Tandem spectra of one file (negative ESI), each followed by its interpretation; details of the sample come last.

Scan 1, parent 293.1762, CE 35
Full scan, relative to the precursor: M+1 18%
221.1546/100.00 <C14H21O2- loss of C3H4O2>,96.9599/75.78,220.1467/52.29 <C14H20O2-•>,
236.1053/51.71,193.1597/30.71 <C13H21O->,136.0892/22.71 <C9H12O-•>,
71.0137/20.25 <C3H3O2->,192.1154/16.54 <C12H16O2-•>,78.9187/11.83,
293.1778/11.68 <C17H25O4- precursor>,177.0920/7.83 <C11H13O2->,205.1231/6.38 <C13H17O2- loss of C4H8O2>,
249.1859/5.36,79.9572/4.30,59.0136/2.34,
99.0087/2.32,61.9881/2.15,218.0943/2.10
Annotation: [M-H]- of C17H26O4; probably CC(C)(C)C1=CC(O)(CCC(=O)O)C=C(C(C)(C)C)C1=O or a near isomer. Class: Prenol lipids. RT = 0.9 min.
Ranked candidates for C17H26O4 [M-H]-: CC(C)(C)C1=CC(O)(CCC(=O)O)C=C(C(C)(C)C)C1=O (0.48); none of these (0.52)

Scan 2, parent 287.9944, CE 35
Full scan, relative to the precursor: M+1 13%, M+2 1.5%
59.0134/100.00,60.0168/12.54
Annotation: Small ions: 59.0134 C2H3O2-. Tentative formulas, best first: C8H8N3O5P2- (score 0.33, explains 61%). RT = 0.9 min

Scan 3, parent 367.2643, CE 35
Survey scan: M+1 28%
177.1278/100.00 <C12H17O->,178.1311/90.72
Annotation: Tentatively 2,2'-Methylenebis(6-tert-butyl-4-ethylphenol), CCc1cc(Cc2cc(CC)cc(C(C)(C)C)c2O)c(O)c(C(C)(C)C)c1 (C25H36O2, [M-H]-). RT = 0.9 min.
Ranked candidates for C25H36O2 [M-H]-: 2,2'-Methylenebis(6-tert-butyl-4-ethylphenol), CCc1cc(Cc2cc(CC)cc(C(C)(C)C)c2O)c(O)c(C(C)(C)C)c1 (0.51); CCCCCc1cc(C)cc(Cc2cc(C)cc(CCCCC)c2O)c1O (0.03); none of these (0.46)

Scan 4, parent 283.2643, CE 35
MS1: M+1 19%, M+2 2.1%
283.2636/100.00 <C18H35O2- precursor>,59.0134/10.42 <C2H3O2->,80.9649/1.80,
268.0554/1.53,63.0587/0.98,57.9754/0.92,
107.0957/0.80,79.9570/0.79,103.0394/0.75,
75.9952/0.73,59.8946/0.68
Annotation: Likely formula C18H36O2 ([M-H]-, ion C18H35O2-). RT = 0.9 min.
Ranked candidates for C18H36O2 [M-H]-: Palmityl acetate, CCCCCCCCCCCCCCCCOC(C)=O (0.20); none of these (0.80)

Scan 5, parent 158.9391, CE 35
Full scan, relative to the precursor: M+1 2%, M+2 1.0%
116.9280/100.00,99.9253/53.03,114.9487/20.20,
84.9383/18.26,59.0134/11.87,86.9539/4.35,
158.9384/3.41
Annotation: Likely inorganic or metal-containing ion. RT = 0.9 min

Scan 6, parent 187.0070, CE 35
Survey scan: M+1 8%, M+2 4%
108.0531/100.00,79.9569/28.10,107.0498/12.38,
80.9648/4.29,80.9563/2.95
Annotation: Composition C7H7O4S-; not identified further. Some main peaks are unassigned, so the spectrum may be mixed. RT = 0.9 min

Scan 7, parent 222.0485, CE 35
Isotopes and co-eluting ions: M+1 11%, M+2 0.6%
74.9904/100.00,93.0010/46.31,108.0200/36.18 <C4H2N3O->,
149.0092/34.45,109.0233/20.34,94.0176/20.32 <C4H2N2O-•>,
93.0142/16.71,114.0238/15.54 <C4H3FN2O-•>,113.0205/13.87 <C6H3F2->,
65.0142/12.78 <C3HN2->,65.9982/12.44 <C3NO->,59.9669/8.86,
68.0251/8.28,120.0333/6.26,109.0170/5.36,
206.9967/5.28,203.0453/4.97,66.0176/4.16,
67.0015/4.09,121.0285/3.96,119.0299/2.77,
120.0251/2.33
Annotation: Likely formula C10H7F2N3O ([M-H]-, ion C10H6F2N3O-). This scan alone may not settle the call. RT = 1.0 min.
Ranked candidates for C10H7F2N3O [M-H]-: 1-(2,4-difluorophenyl)-2-(1,2,4-triazol-1-yl)ethanone, O=C(Cn1cncn1)c1ccc(F)cc1F (0.32); none of these (0.68)

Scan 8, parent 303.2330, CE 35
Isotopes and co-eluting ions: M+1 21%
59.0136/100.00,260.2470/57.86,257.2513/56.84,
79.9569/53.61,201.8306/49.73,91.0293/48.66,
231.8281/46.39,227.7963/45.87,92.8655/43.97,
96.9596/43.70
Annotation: Likely formula C20H32O2 ([M-H]-, ion C20H31O2-). Some main peaks are unassigned, so the spectrum may be mixed. RT = 1.0 min

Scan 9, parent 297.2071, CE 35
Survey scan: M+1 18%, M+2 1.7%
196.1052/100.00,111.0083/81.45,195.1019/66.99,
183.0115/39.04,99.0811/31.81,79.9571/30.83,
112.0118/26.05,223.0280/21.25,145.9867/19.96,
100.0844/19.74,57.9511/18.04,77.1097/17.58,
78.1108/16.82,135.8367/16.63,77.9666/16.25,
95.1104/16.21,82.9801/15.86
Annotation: Ion formula probably C17H29O4-. Some main peaks are unassigned, so the spectrum may be mixed. RT = 1.0 min

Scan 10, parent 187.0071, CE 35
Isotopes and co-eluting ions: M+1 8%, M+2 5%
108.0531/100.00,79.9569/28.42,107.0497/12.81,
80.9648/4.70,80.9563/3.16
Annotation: Composition C7H7O4S-; not identified further. Some main peaks are unassigned, so the spectrum may be mixed. RT = 1.0 min

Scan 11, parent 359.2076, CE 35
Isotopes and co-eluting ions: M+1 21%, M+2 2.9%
111.0082/100.00 <C5H3O3->,143.1071/91.85 <C8H15O2->,144.1105/64.40,
214.1158/39.92,112.9875/33.03 <C4HO4->,112.0116/32.52,
240.0950/26.29,65.0029/24.41 <C4HO->,239.0917/19.67,
216.0951/17.20,213.1124/16.09 <C11H17O4->,185.1177/15.80 <C10H17O3->,
168.1104/13.90,215.0917/13.24 <C10H15O5->,186.1211/12.79,
136.9873/12.54,167.1071/10.11 <C10H15O2->,83.0134/8.04 <C4H3O2->,
113.9913/7.68,99.0813/6.30 <C6H11O->,67.0186/4.93 <C4H3O->,
133.1021/4.68 <C10H13->,180.9999/4.25
Annotation: Tentatively CCCCCCOC(=O)CC(O)(CC(=O)OCCCCCC)C(=O)O or a related isomer (C18H32O7, [M-H]-). RT = 1.1 min.
Ranked candidates for C18H32O7 [M-H]-: CCCCCCOC(=O)CC(O)(CC(=O)OCCCCCC)C(=O)O (0.29); 5-hexoxy-3-hexoxycarbonyl-3-hydroxy-5-oxopentanoic acid, CCCCCCOC(=O)CC(O)(CC(=O)O)C(=O)OCCCCCC (0.03); none of these (0.68)

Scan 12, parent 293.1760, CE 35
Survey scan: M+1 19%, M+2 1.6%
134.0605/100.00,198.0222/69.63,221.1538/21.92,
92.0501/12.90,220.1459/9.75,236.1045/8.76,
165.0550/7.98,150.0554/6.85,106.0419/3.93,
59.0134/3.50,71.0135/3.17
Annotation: Ion formula probably C17H25O4-. Some main peaks are unassigned, so the spectrum may be mixed. RT = 1.1 min

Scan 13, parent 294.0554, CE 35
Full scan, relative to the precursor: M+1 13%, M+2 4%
134.0605/100.00 <C8H8NO->,198.0222/74.27 <C8H8NO3S- loss of C4H4N2O>,92.0501/13.75 <C6H6N->,
150.0554/7.88 <C8H8NO2->,294.0544/2.25 <C12H12N3O4S- precursor>
Annotation: Tentatively Acetyl-sulfamethoxazole, CC(=O)Nc1ccc(S(=O)(=O)Nc2cc(C)on2)cc1 (C12H13N3O4S, [M-H]-). Class: Benzene and substituted derivatives. RT = 1.1 min.
Ranked candidates for C12H13N3O4S [M-H]-: Acetyl-sulfamethoxazole, CC(=O)Nc1ccc(S(=O)(=O)Nc2cc(C)on2)cc1 (0.53); none of these (0.47)

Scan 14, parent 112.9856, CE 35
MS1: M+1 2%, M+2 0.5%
68.9953/100.00 <CF3- loss of CO2>
Annotation: Tentatively Trifluoroacetic acid, O=C(O)C(F)(F)F or a related isomer (C2HF3O2, [M-H]-). RT = 1.1 min.
Ranked candidates for C2HF3O2 [M-H]-: Trifluoroacetic acid, O=C(O)C(F)(F)F (0.49); none of these (0.51)

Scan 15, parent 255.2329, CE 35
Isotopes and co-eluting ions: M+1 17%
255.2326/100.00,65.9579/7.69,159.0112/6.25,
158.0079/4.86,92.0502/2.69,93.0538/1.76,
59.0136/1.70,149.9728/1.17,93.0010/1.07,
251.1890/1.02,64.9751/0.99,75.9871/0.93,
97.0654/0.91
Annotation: Composition C16H31O2-; not identified further. RT = 1.1 min

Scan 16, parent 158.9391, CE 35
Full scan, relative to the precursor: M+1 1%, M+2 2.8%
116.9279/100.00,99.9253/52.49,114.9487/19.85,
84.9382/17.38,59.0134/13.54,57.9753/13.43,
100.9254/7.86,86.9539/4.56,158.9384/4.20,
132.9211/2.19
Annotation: Likely inorganic or metal-containing ion. RT = 1.1 min

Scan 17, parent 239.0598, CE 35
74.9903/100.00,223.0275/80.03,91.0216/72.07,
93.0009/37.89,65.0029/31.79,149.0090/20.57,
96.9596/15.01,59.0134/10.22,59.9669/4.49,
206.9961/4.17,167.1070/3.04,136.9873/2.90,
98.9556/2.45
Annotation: Neutral losses: C6H10O4 to 93.0009. Tentative formulas, best first: C8H15O6S- (score 0.74, explains 78%). The first would be C8H16O6S as [M-H]-. Assuming C8H15O6S-: main product ions: 223.0275 C7H11O6S-, 149.0090 C4H5O6-, 96.9596 HO4S-, 93.0009 C2H5O2S-, 91.0216 C3H7OS-, 74.9903 C2H3OS-, 65.0029 C4HO-, 59.0134 C2H3O2-. RT = 1.1 min

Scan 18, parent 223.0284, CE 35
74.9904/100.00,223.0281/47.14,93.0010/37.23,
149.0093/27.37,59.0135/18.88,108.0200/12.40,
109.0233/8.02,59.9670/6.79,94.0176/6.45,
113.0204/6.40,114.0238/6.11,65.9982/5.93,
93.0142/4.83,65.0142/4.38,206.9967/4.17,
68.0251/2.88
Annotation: Small ions: 108.0200 C4H2N3O-, 59.0135 C2H3O2-. Tentative formulas, best first: C7H11O6S- (score 0.16, explains 39%). RT = 1.1 min

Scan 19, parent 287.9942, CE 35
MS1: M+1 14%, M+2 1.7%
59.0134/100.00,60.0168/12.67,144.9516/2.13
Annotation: Small ions: 59.0134 C2H3O2-. Tentative formulas, best first: C8H8N3O5P2- (score 0.19, explains 63%). RT = 1.1 min

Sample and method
Source: Homo sapiens
Mass spectrometer: Thermo Orbitrap Fusion Lumos Tribrid
Treatment: CD19 CAR T cell therapy
Clinical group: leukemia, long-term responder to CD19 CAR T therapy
Time: day 28 after CAR T infusion
Material: bone marrow serum
Method: HILIC negative
This injection: outcome: Long-term responders
Dataset: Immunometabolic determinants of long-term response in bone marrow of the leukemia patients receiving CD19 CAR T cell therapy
